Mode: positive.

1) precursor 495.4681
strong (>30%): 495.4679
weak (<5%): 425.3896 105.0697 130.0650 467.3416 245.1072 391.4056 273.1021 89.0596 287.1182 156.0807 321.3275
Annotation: Ranked ion formulas (unconfirmed): C34H59N2+, score 0.73. Under C34H59N2+: fragments: 425.3896 C29H49N2+, 391.4056 C26H51N2+, 156.0807 C11H10N+, 130.0650 C9H8N+, 105.0697 C8H9+. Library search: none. tR 3.3 min. Collision energy 35.

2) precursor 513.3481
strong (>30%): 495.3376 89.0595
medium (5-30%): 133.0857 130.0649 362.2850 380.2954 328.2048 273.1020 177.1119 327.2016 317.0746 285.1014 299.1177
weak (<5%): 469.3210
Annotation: Neutral losses: H2O to 495.3376. Small ions: 130.0649 C9H8N+, 89.0595 C4H9O2+. No confident formula. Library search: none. The spectrum may be mixed. tR 3.3 min. Collision energy 35.

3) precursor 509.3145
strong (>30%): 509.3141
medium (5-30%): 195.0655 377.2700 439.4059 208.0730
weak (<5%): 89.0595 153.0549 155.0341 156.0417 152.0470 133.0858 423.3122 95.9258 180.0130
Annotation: Small ions: 155.0341 C7H7O4+, 153.0549 C8H9O3+, 89.0595 C4H9O2+. No confident formula. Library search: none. tR 3.3 min. Collision energy 35.

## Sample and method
Organism: Homo sapiens
Instrument: Obitrap ID-X Tribrid
Run details: time: 834 days post-mortem; method: reversed-phase C18, positive ESI, lipidomics; material: tibial bone; decomposition stage: Skeletonised; clinical group: deceased body donor
Title: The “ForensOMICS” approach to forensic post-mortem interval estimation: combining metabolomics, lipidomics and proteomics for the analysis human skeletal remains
